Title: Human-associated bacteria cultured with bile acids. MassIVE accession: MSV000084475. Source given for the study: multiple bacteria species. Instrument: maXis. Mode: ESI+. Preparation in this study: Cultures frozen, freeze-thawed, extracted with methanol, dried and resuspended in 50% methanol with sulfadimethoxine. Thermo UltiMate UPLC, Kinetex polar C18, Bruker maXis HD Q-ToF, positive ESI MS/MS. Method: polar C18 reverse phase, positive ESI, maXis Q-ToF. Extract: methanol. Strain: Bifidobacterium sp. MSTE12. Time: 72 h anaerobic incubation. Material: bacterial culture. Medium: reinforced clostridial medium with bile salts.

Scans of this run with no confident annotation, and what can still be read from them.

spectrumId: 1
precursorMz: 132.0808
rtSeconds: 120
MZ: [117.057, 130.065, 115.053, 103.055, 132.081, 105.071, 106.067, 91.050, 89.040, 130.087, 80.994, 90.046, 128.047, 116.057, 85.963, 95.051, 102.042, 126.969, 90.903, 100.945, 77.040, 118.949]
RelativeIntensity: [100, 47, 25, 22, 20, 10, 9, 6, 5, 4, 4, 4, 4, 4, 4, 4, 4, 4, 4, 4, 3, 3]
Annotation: Composition C9H10N+; not identified further. A better scan would help confirm this.

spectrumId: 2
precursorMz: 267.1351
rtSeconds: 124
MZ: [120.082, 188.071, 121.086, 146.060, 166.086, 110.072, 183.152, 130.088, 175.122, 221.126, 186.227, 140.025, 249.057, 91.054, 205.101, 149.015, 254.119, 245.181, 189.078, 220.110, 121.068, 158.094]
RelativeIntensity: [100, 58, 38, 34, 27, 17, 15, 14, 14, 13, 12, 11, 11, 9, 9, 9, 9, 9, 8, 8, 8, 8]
ion: [null, "C11H10NO2+ (C2H9NO2 lost)", null, "C9H8NO+", "C9H12NO2+", null, null, null, null, null, null, null, null, "C7H7+", null, null, null, null, null, null, null, null]
Annotation: Likely formula C13H18N2O4 ([M+H]+, ion C13H19N2O4+). Likely class: Carboxylic acids and derivatives. A better scan would help confirm this. Confidence 0.78.

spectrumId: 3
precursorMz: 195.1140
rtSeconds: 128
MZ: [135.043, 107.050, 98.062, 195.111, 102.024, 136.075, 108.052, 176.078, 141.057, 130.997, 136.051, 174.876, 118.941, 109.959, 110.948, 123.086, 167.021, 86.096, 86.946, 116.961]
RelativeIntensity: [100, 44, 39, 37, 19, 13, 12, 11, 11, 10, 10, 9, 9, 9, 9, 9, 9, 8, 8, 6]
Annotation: Composition C10H15N2O2+; not identified further. A better scan would help confirm this.

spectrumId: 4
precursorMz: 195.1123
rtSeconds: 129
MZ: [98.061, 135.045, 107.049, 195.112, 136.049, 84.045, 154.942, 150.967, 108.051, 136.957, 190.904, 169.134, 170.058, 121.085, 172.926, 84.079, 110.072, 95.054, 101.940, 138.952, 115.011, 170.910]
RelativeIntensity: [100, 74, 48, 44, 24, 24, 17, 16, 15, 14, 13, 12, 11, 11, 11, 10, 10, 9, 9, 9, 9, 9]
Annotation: Ion formula probably C10H15N2O2+.

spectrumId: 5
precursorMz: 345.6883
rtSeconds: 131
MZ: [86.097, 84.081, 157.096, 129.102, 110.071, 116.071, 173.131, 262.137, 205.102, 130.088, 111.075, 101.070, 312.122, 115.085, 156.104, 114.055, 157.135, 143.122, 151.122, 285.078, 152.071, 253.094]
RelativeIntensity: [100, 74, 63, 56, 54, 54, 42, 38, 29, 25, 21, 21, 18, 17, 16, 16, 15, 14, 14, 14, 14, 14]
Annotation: By mass alone: 116.071 C5H10NO2+, 114.055 C5H8NO2+, 101.070 C4H9N2O+, 86.097 C5H12N+, 84.081 C5H10N+. Possible markers: 86.097 (leucine or isoleucine immonium), 84.081 (lysine or pipecolate immonium).

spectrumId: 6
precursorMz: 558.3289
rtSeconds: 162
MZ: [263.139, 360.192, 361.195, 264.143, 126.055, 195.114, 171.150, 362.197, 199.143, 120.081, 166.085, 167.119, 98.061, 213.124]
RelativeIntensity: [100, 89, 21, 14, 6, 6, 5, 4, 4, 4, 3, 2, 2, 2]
ion: ["C14H19N2O3+", "C19H26N3O4+", null, null, "C6H8NO2+", "C10H15N2O2+", null, null, null, null, null, null, null, null]
Annotation: Likely CC(C)C(N)C(=O)NC(C(=O)N1CCCC1C(=O)N1CCCC1C(=O)NC(Cc1ccccc1)C(=O)O)C(C)C or a close isomer (C29H43N5O6, [M+H]+). Likely class: Polypeptides. Confidence 0.78.
Ranked candidates for C29H43N5O6 [M+H]+: CC(C)C(N)C(=O)NC(C(=O)N1CCCC1C(=O)N1CCCC1C(=O)NC(Cc1ccccc1)C(=O)O)C(C)C: 78%; other: 22%

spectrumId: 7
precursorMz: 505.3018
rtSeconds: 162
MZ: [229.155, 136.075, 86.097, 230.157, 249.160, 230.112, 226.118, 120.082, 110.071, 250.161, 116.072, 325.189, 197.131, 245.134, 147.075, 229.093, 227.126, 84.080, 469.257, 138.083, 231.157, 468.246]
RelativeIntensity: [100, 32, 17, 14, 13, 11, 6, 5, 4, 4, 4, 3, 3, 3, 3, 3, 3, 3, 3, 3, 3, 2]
ion: ["C11H21N2O3+", "C8H10NO+", "C5H12N+", null, "C14H21N2O2+", null, "C10H16N3O3+", "C8H10N+", "C5H8N3+", null, null, null, null, null, null, null, null, null, null, null, null, null]
Annotation: [M+H]+ of C26H40N4O6; a weak lead is CCC(C)C(NC(=O)C1CCCN1C(=O)C(NC(=O)C(N)Cc1ccc(O)cc1)C(C)CC)C(=O)O or something close to it. Confidence 0.52.
Ranked candidates for C26H40N4O6 [M+H]+: CCC(C)C(NC(=O)C1CCCN1C(=O)C(NC(=O)C(N)Cc1ccc(O)cc1)C(C)CC)C(=O)O: 38%; CCC(C)C(NC(=O)C1CCCN1C(=O)C(CC(C)C)NC(=O)C(N)Cc1ccc(O)cc1)C(=O)O (in silico): 3%; CCC(C)C(NC(=O)C(N)Cc1ccc(O)cc1)C(=O)N1CCCC1C(=O)NC(CC(C)C)C(=O)O (in silico): 3%; other: 56%

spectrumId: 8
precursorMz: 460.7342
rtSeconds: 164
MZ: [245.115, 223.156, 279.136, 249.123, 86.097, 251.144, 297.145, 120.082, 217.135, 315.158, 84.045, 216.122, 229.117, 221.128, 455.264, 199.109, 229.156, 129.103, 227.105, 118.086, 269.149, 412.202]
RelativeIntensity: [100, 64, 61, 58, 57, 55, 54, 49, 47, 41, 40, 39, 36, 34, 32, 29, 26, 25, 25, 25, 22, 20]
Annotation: By mass alone: 129.103 C6H13N2O+, 118.086 C5H12NO2+, 84.045 C4H6NO+. Possible markers: 84.045 (glutamate or glutamine fragment).
